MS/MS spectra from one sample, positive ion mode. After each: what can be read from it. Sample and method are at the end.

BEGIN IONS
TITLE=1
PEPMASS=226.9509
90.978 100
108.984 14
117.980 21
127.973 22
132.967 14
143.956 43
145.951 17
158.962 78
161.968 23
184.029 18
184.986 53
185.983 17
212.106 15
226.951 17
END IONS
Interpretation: Reads as inorganic or metal-containing ion. Retention time: 13.5 min.

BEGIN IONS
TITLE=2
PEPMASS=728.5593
155.012 18
164.011 16 C4H7NO4P+
184.075 46
339.289 100 C21H39O3+
340.291 33
390.276 15
587.550 21 C36H76O3P+
589.554 16 C39H73O3+
591.549 19 C35H76O4P+
685.437 20
725.543 32
725.829 17
726.853 16
728.560 62 precursor
END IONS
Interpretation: Best ion formula, uncertain: C41H79NO7P+. Retention time: 13.1 min.

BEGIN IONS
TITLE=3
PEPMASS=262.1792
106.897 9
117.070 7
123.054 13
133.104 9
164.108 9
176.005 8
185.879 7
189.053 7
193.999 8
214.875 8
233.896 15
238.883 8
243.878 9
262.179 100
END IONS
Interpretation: Ion formula C16H24NO2+; adduct and structure open. A better scan would help confirm this. Retention time: 13.2 min.

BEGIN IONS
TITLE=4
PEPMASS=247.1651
124.088 100 C6H10N3+
125.090 8
187.126 7
188.206 7
205.138 21
222.934 10
247.166 40 precursor
END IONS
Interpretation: Best ion formula, uncertain: C12H19N6+. A better scan would help confirm this. Retention time: 13.4 min.

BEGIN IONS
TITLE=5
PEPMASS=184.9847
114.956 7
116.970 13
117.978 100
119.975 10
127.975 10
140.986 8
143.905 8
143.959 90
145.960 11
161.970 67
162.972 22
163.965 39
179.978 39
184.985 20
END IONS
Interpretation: Reads as inorganic or metal-containing ion. Retention time: 13.5 min.

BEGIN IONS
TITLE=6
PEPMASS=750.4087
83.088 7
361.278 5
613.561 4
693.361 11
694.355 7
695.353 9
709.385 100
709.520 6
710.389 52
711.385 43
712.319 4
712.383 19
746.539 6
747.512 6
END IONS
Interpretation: Tentative formulas, best first: C39H60NO13+ (64% of fragment height). Retention time: 14.0 min.

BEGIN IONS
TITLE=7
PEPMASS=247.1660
80.950 7
124.087 100 C6H10N3+
143.073 9
148.087 6 C8H10N3+ (C4H9N3 lost)
165.111 7
188.990 9
189.097 8
189.119 7
190.116 14
191.951 8
204.991 13
206.142 6 C10H16N5+ (C2H3N lost)
212.887 6
247.164 23 precursor
END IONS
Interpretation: Best ion formula, uncertain: C12H19N6+. A better scan would help confirm this. Retention time: 12.8 min.

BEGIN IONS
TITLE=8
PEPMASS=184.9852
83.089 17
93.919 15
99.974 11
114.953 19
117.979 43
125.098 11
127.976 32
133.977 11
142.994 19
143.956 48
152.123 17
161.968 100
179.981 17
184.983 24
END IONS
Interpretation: Reads as inorganic or metal-containing ion. Retention time: 12.9 min.

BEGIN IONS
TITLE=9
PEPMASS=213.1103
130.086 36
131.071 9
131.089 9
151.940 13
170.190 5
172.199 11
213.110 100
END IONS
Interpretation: Best ion formula, uncertain: C9H18NaO4+. A better scan would help confirm this. Retention time: 12.8 min.

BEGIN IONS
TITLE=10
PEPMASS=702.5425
123.118 9 C9H15+
135.116 9 C10H15+
313.276 24
339.290 100 C21H39O3+
340.291 27
364.261 40
390.279 14 C20H41NO4P+
462.294 12 C23H45NO6P+
561.520 29 C37H69O3+
562.527 16 C33H73NO3P+
575.500 9
698.949 14
699.531 15
702.542 97 precursor
END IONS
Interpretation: Likely the lipid PE O-34:2 (C39H76NO7P, [M+H]+). Retention time: 12.9 min.

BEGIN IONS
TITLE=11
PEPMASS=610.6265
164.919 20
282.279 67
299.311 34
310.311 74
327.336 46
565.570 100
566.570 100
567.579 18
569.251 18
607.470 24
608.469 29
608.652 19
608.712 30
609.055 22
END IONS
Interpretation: Precursor loses C2H7N to 565.570. Tentative formulas, best first: C38H80N3O2+ (54% of fragment height). Retention time: 13.6 min.

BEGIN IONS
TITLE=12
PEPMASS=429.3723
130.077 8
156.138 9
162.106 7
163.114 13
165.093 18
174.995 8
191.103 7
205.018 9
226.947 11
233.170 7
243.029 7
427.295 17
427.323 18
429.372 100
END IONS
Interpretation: Ion formula C29H49O2+; adduct and structure open. A better scan would help confirm this. Retention time: 13.0 min.

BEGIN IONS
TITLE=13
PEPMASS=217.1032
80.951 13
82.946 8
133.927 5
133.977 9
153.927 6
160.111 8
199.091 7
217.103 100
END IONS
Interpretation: Reads as inorganic or metal-containing ion. A better scan would help confirm this. Retention time: 13.0 min.

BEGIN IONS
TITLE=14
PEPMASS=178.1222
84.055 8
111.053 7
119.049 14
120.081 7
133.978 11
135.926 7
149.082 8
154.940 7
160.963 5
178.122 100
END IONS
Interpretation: Best ion formula, uncertain: C11H16NO+. A better scan would help confirm this. Retention time: 12.9 min.

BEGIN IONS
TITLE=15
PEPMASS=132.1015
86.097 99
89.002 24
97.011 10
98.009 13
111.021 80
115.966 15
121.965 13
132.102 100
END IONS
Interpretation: Ion formula C6H14NO2+; adduct and structure open. A better scan would help confirm this. Retention time: 13.1 min.

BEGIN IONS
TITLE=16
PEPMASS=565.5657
122.037 4
164.924 4
281.305 4
282.277 52 C18H36NO+
283.279 11
299.307 19 C18H39N2O+
309.327 8 C20H41N2+
310.311 69 C20H40NO+
311.312 15
312.317 6
327.343 19
534.530 4
563.329 6
565.568 100 precursor
END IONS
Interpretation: [M+H]+ of C36H72N2O2; a weak lead is N-[2-(hexadecanoylamino)ethyl]octadecanamide, CCCCCCCCCCCCCCCCCC(=O)NCCNC(=O)CCCCCCCCCCCCCCC or something close to it. Retention time: 13.6 min.
Candidates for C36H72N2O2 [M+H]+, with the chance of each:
  N-[2-(hexadecanoylamino)ethyl]octadecanamide, CCCCCCCCCCCCCCCCCC(=O)NCCNC(=O)CCCCCCCCCCCCCCC, p=56%
  something else, p=44%

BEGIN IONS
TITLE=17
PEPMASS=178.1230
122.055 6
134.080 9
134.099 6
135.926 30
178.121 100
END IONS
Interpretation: Best ion formula, uncertain: C11H16NO+. A better scan would help confirm this. Retention time: 13.4 min.

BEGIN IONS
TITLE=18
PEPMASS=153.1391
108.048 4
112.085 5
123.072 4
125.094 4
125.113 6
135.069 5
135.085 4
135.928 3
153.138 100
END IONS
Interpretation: Best ion formula, uncertain: C9H17N2+. A better scan would help confirm this. Retention time: 12.8 min.

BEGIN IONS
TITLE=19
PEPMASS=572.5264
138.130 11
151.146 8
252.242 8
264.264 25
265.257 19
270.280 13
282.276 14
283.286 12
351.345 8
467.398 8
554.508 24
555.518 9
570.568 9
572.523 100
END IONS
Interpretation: Best ion formula, uncertain: C34H70NO5+. Retention time: 12.9 min.

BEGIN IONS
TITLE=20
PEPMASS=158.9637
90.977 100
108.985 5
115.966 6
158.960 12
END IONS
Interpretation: Probably not a sample metabolite as such: salt cluster ion, C2H2O4Na3+. Retention time: 13.9 min.

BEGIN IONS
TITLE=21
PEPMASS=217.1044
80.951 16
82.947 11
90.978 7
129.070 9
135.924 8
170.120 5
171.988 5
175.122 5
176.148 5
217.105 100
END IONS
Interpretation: Reads as inorganic or metal-containing ion. A better scan would help confirm this. Retention time: 13.5 min.

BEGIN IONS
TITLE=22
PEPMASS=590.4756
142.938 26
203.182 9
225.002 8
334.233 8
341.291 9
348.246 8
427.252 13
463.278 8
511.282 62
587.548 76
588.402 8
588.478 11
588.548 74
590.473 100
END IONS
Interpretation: Best ion formula, uncertain: C36H64NO5+. A better scan would help confirm this. Some main peaks are unassigned, so the spectrum may be mixed. Retention time: 13.8 min.

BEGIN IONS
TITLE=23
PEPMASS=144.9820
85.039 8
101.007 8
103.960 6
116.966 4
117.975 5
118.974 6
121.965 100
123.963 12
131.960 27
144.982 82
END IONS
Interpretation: Reads as inorganic or metal-containing ion. Retention time: 12.7 min.

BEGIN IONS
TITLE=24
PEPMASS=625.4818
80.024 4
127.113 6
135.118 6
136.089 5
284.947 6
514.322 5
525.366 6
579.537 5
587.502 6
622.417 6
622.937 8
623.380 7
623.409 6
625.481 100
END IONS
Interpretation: Best ion formula, uncertain: C40H65O5+. A better scan would help confirm this. Retention time: 12.6 min.

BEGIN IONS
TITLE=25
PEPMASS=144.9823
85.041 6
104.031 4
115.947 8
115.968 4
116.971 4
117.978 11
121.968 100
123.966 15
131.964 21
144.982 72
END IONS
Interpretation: Reads as inorganic or metal-containing ion. Retention time: 13.3 min.

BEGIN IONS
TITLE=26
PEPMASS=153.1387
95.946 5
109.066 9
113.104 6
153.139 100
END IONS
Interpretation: Best ion formula, uncertain: C9H17N2+. A better scan would help confirm this. Retention time: 13.4 min.

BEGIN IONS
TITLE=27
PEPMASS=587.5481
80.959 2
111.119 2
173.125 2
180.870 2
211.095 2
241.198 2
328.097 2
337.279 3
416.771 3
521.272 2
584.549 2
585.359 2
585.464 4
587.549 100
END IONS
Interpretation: Ion formula C36H72N2NaO2+; adduct and structure open. This ion alone may not settle the call. Retention time: 13.5 min.

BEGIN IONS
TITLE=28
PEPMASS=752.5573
79.056 17 C6H7+
184.077 48 C12H10NO+
185.134 18
269.228 22 C20H29+
294.314 26 C20H40N+
361.272 100 C23H37O3+
362.278 30 C19H41NO3P+
392.294 53
484.290 20
613.558 34 C41H73O3+
696.512 23
749.505 24
750.505 24
752.559 94 precursor
END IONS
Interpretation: Best ion formula, uncertain: C43H79NO7P+. Retention time: 12.9 min.

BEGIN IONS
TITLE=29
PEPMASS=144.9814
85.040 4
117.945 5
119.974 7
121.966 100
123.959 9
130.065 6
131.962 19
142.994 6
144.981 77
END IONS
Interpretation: Reads as inorganic or metal-containing ion. Retention time: 13.8 min.

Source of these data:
Sample origin: Mus musculus
Acquired on: maXis
Preparation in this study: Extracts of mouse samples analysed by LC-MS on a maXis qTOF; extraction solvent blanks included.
Model: MUP-uPA
Genotype: wild type
Study: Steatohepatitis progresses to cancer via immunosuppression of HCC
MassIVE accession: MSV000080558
